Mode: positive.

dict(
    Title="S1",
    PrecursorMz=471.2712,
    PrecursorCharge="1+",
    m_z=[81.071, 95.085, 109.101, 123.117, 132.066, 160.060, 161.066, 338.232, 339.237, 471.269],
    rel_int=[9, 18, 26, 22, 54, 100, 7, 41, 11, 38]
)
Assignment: Small ions: 132.066 C5H10NO3+, 123.117 C9H15+, 109.101 C8H13+, 95.085 C7H11+, 81.071 C6H9+. Tentative formulas, best first: C23H39N2O8+ (94% of fragment height). Retention time: 256 s.

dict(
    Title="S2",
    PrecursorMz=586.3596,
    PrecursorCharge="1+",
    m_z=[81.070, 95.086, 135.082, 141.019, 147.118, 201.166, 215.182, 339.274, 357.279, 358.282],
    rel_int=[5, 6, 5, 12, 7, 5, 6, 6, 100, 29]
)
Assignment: [M+NH4]+ of C30H48O10; a weak lead is chenodeoxycholoyl-24-O-(beta-glucuronate), CC(CCC(=O)OC1OC(C(=O)O)C(O)C(O)C1O)C1CCC2C3C(O)CC4CC(O)CCC4(C)C3CCC12C or something close to it. Likely class: Steroids and steroid derivatives. Confidence 0.52. Retention time: 256 s.
Peaks: 81.070 C6H9+; 95.086 C7H11+; 141.019 C6H5O4+; 357.279 C24H37O2+
Chance of each structure for C30H48O10 [M+NH4]+: chenodeoxycholoyl-24-O-(beta-glucuronate), CC(CCC(=O)OC1OC(C(=O)O)C(O)C(O)C1O)C1CCC2C3C(O)CC4CC(O)CCC4(C)C3CCC12C 0.24; hyodeoxycholate 6-O-(beta-glucuronate), CC(CCC(=O)O)C1CCC2C3CC(OC4OC(C(=O)O)C(O)C(O)C4O)C4CC(O)CCC4(C)C3CCC12C 0.09; CC(CCC(=O)O)C1CCC2C3C(O)CC4CC(OC5OC(C(=O)O)C(O)C(O)C5O)CCC4(C)C3CCC12C 0.07; deoxycholic acid 3-glucuronide, CC(CCC(=O)O)C1CCC2C3CCC4CC(OC5OC(C(=O)O)C(O)C(O)C5O)CCC4(C)C3CC(O)C12C 0.05; deoxycholoyl-24-O-(beta-glucuronate), CC(CCC(=O)OC1OC(C(=O)O)C(O)C(O)C1O)C1CCC2C3CCC4CC(O)CCC4(C)C3CC(O)C12C 0.04; none of these 0.51

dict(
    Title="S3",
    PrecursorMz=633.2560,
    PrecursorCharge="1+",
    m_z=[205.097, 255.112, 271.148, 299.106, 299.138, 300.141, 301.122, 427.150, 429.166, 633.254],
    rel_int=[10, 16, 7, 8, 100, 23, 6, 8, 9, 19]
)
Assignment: Ion formula probably C33H37N4O9+. Confidence 0.66. Retention time: 257 s.
Peaks: 205.097 C11H13N2O2+; 255.112 C15H15N2O2+; 299.138 C17H19N2O3+; 427.150 C22H23N2O7+; 429.166 C22H25N2O7+; 633.254 precursor

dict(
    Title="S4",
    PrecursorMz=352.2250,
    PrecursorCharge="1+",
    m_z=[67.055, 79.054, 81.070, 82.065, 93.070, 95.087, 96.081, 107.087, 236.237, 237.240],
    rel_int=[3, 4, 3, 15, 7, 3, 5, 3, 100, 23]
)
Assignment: Composition C16H35NO5P+; not identified further. Retention time: 258 s.

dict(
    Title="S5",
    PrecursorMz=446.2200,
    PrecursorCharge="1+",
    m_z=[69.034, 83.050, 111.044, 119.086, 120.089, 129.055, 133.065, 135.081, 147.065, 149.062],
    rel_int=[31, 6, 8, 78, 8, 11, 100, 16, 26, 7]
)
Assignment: Small ions: 119.086 C9H11+, 83.050 C5H7O+. Retention time: 258 s.

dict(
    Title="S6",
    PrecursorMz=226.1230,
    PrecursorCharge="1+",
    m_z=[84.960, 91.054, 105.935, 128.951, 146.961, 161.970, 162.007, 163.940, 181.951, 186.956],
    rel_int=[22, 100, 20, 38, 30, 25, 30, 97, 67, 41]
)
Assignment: Ion formula probably C15H16NO+. Some main peaks are unassigned, so the spectrum may be mixed. Retention time: 258 s.

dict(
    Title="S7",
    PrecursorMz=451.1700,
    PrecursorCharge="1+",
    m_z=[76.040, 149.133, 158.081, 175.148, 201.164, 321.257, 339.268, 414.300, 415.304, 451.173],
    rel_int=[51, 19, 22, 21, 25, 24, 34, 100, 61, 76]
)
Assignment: Ion formula probably C24H28NaO7+. Another ion of the same compound would help confirm this. Some main peaks are unassigned, so the spectrum may be mixed. Retention time: 260 s.

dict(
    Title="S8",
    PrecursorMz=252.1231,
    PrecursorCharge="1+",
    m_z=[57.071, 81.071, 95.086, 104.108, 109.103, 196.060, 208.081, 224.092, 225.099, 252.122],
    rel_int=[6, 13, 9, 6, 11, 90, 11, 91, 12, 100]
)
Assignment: Ion C13H18NO4+, likely [M+H]+ of C13H17NO4; structure open. Likely class: Pyridines and derivatives. Confidence 0.89. Retention time: 260 s.
Peaks: 57.071 C4H9+; 81.071 C6H9+; 95.086 C7H11+; 104.108 C5H14NO+; 196.060 C9H10NO4+ (C4H8 lost); 224.092 C11H14NO4+ (C2H4 lost); 252.122 precursor
Chance of each structure for C13H17NO4 [M+H]+: CCOC(=O)c1cc(C(=O)OCC)c(C)nc1C 0.48; diethyl 2-ethylpyridine-3,5-dicarboxylate, CCOC(=O)c1cnc(CC)c(C(=O)OCC)c1 0.07; none of these 0.45

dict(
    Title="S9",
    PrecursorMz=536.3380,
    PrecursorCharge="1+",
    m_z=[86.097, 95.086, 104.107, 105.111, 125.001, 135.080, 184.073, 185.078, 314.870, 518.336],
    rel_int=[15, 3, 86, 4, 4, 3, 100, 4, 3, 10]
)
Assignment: Tentatively the lipid LPC 18:2;O (C26H50NO8P, [M+H]+). Confidence 0.93. Retention time: 260 s.
Peaks: 86.097 C5H12N+; 104.107 C5H14NO+; 125.001 C2H6O4P+; 184.073 C5H15NO4P+

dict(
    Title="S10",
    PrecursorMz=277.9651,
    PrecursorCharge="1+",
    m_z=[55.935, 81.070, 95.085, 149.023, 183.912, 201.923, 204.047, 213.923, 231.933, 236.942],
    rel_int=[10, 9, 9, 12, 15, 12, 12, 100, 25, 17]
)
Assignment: Reads as inorganic or metal-containing ion. Confidence 0.80. Retention time: 261 s.

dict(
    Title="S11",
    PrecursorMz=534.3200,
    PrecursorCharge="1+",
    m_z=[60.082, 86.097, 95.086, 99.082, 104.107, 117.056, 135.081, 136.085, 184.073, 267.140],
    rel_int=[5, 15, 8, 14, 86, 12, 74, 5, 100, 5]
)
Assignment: Probably PC 18:2, C26H48NO8P, as [M+H]+. Confidence 0.83. Retention time: 261 s.
Peaks: 60.082 C3H10N+; 86.097 C5H12N+; 95.086 C7H11+; 99.082 C6H11O+; 104.107 C5H14NO+; 135.081 C9H11O+; 184.073 C5H15NO4P+

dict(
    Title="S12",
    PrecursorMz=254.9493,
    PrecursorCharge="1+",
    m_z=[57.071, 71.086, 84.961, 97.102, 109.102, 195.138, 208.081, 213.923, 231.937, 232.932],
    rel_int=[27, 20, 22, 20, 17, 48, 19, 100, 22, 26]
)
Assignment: Reads as inorganic or metal-containing ion. Confidence 0.80. Retention time: 264 s.

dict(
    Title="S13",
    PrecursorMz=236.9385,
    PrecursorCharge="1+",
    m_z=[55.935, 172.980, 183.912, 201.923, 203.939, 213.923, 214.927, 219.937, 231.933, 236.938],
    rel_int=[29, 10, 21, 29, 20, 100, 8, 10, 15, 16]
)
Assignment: Reads as inorganic or metal-containing ion. Confidence 0.80. Retention time: 264 s.

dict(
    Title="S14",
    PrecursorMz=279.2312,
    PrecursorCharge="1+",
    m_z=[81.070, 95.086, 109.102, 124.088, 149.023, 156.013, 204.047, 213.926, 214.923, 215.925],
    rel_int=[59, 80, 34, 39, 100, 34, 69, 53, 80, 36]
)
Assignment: Ion formula probably C18H31O2+. Some main peaks are unassigned, so the spectrum may be mixed. Retention time: 265 s.

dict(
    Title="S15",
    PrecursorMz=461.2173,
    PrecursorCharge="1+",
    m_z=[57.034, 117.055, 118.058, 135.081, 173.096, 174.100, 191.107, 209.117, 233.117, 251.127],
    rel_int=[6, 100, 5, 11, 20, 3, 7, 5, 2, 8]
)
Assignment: [M+H]+ of C25H32O8; a weak lead is CC(=O)OCC(O)COc1ccc(C(C)(C)c2ccc(OCC(O)COC(C)=O)cc2)cc1 or something close to it. Likely class: Benzene and substituted derivatives. Confidence 0.52. Retention time: 268 s.
Peaks: 57.034 C3H5O+; 117.055 C5H9O3+; 135.081 C9H11O+; 173.096 C12H13O+; 191.107 C12H15O2+; 209.117 C12H17O3+; 251.127 C14H19O4+
Chance of each structure for C25H32O8 [M+H]+: CC(=O)OCC(O)COc1ccc(C(C)(C)c2ccc(OCC(O)COC(C)=O)cc2)cc1 0.28; CC(=O)OCC(O)COc1ccc(C(C)(C)c2ccc(OCC(CO)OC(C)=O)cc2)cc1 0.08; none of these 0.64

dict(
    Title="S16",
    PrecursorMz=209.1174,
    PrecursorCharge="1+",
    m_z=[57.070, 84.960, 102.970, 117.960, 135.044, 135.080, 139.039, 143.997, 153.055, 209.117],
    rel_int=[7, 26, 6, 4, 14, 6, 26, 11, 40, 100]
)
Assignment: Ion formula probably C12H17O3+. May be an in-source fragment. Confidence 0.66. Retention time: 268 s.
Peaks: 57.070 C4H9+; 135.044 C8H7O2+ (C4H10O lost); 135.080 C9H11O+ (C3H6O2 lost); 139.039 C7H7O3+ (C5H10 lost); 153.055 C8H9O3+ (C4H8 lost); 209.117 precursor

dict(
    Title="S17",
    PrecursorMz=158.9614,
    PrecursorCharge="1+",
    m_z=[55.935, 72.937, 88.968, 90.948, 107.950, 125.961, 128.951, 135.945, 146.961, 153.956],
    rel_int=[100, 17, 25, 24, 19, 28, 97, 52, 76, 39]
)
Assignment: Reads as inorganic or metal-containing ion. Confidence 0.80. Retention time: 269 s.

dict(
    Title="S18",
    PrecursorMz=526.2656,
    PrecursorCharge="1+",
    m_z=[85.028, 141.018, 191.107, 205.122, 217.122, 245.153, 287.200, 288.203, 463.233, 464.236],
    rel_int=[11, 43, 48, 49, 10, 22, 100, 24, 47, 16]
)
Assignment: Ion C26H40NO10+, likely [M+NH4]+ of C26H36O10; structure open. Likely class: Prenol lipids. Confidence 0.88. Retention time: 270 s.
Peaks: 85.028 C4H5O2+; 141.018 C6H5O4+; 191.107 C12H15O2+; 205.122 C13H17O2+; 217.122 C14H17O2+; 245.153 C16H21O2+; 287.200 C19H27O2+; 463.233 C25H35O8+ (CH5NO2 lost)

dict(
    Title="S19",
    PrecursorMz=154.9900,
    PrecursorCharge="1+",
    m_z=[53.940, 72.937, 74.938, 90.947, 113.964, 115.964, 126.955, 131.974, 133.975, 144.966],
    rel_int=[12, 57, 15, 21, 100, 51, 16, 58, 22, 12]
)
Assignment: Reads as inorganic or metal-containing ion. Confidence 0.80. Retention time: 270 s.

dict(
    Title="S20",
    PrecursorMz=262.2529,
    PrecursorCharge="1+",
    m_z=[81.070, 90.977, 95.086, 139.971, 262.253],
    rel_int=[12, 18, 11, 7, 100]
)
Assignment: Ion formula probably C18H32N+. Retention time: 270 s.

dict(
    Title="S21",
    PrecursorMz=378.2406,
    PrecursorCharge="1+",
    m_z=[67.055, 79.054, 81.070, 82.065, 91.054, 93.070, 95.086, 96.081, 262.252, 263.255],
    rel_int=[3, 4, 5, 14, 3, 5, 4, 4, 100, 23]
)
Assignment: Composition C18H37NO5P+; not identified further. Retention time: 270 s.

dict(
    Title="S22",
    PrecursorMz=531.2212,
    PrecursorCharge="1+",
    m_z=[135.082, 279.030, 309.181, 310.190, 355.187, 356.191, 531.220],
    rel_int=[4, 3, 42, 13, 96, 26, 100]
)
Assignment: Ion C26H36NaO10+, likely [M+Na]+ of C26H36O10; structure open. Confidence 0.90. Retention time: 271 s.
Peaks: 309.181 C19H26NaO2+; 355.187 C20H28NaO4+; 531.220 precursor

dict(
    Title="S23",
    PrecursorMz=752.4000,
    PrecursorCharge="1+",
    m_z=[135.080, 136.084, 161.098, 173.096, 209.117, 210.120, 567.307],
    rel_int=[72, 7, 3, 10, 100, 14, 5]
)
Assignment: Ion C42H58NO11+, likely [M+NH4]+ of C42H54O11; structure open. Likely class: Benzene and substituted derivatives. Confidence 0.85. Retention time: 271 s.
Peaks: 135.080 C9H11O+; 173.096 C12H13O+; 209.117 C12H17O3+
Chance of each structure for C42H54O11 [M+NH4]+: CC(C)(c1ccc(OCC(O)CO)cc1)c1ccc(OCC(O)COCC(O)COc2ccc(C(C)(C)c3ccc(OCC(O)CO)cc3)cc2)cc1 (in silico) 0.15; CC(C)(c1ccc(OCC(O)CO)cc1)c1ccc(OCC(O)COC(CO)COc2ccc(C(C)(C)c3ccc(OCC(O)CO)cc3)cc2)cc1 0.07; none of these 0.78

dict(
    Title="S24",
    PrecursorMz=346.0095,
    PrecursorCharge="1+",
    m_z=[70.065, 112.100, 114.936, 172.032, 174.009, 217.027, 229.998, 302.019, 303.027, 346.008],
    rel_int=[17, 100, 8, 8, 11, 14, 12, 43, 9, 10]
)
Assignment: Probably not a sample metabolite as such: iron adduct ion, FeC10H14N2O8+. A better scan would help confirm this. Confidence 0.63. Retention time: 271 s.

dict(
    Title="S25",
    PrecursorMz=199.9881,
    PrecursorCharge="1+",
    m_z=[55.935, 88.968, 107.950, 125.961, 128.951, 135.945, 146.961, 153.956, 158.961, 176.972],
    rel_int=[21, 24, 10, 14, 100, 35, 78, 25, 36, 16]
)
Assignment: Reads as inorganic or metal-containing ion. Confidence 0.80. Retention time: 272 s.

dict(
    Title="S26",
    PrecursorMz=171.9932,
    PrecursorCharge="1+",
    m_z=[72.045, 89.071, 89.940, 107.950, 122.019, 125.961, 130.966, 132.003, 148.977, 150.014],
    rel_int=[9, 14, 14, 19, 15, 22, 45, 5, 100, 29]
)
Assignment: Reads as inorganic or metal-containing ion. Confidence 0.80. Retention time: 272 s.

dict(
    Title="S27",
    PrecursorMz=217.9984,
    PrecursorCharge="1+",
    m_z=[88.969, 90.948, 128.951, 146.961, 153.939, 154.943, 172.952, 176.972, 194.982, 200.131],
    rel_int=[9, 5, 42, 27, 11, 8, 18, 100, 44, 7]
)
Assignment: Reads as inorganic or metal-containing ion. Confidence 0.80. Retention time: 273 s.

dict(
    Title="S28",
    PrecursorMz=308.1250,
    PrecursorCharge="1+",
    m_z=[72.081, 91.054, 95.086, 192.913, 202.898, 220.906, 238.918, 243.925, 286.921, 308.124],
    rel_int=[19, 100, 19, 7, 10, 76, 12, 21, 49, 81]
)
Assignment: Composition C17H19NNaO3+; not identified further. Another ion of the same compound would help confirm this. Retention time: 274 s.

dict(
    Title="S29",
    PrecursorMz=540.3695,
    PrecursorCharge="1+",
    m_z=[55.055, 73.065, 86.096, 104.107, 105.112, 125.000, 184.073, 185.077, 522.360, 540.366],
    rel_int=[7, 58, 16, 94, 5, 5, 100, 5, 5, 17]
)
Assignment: Ion formula probably C26H55NO8P+. A better scan would help confirm this. Confidence 0.72. Retention time: 274 s.
Peaks: 55.055 C4H7+; 73.065 C4H9O+; 86.096 C5H12N+; 104.107 C5H14NO+; 125.000 C2H6O4P+; 184.073 C5H15NO4P+; 540.366 precursor

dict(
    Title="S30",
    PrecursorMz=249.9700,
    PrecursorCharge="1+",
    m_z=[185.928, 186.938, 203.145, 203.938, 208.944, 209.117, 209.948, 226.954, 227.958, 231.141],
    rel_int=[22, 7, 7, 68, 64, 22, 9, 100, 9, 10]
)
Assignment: Reads as inorganic or metal-containing ion. Confidence 0.80. Retention time: 275 s.

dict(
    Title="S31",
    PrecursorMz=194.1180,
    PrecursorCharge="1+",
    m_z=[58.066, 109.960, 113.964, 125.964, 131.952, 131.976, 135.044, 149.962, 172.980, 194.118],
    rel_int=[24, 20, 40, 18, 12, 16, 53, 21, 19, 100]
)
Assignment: Composition C11H16NO2+; not identified further. A better scan would help confirm this. Retention time: 276 s.

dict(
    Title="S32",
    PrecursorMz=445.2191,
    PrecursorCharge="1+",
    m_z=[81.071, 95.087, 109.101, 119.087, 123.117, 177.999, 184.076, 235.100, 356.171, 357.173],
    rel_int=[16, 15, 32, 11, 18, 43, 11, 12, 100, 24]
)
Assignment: Ion formula probably C25H33O7+. A better scan would help confirm this. Some main peaks are unassigned, so the spectrum may be mixed. Retention time: 277 s.

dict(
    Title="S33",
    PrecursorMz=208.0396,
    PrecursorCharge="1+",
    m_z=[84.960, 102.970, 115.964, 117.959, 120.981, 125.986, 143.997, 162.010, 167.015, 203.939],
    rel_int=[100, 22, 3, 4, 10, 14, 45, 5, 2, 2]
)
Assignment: Probably not a sample metabolite as such: calcium adduct ion, CaC7H10N3O2+. Confidence 0.80. Retention time: 278 s.

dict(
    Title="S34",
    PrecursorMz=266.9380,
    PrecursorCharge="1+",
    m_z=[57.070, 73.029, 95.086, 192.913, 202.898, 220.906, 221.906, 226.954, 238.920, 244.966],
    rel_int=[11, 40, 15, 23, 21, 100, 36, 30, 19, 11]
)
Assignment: Reads as inorganic or metal-containing ion. Confidence 0.80. Retention time: 279 s.

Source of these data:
Sample origin: Homo sapiens
Mass spectrometer: Q Exactive
Preparation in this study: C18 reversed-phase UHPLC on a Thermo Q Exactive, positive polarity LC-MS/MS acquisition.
Material: blood plasma
Method: C18 RP-UHPLC, positive mode, Q Exactive
Project: ONR HumanStudy
Tags: Sleep
MassIVE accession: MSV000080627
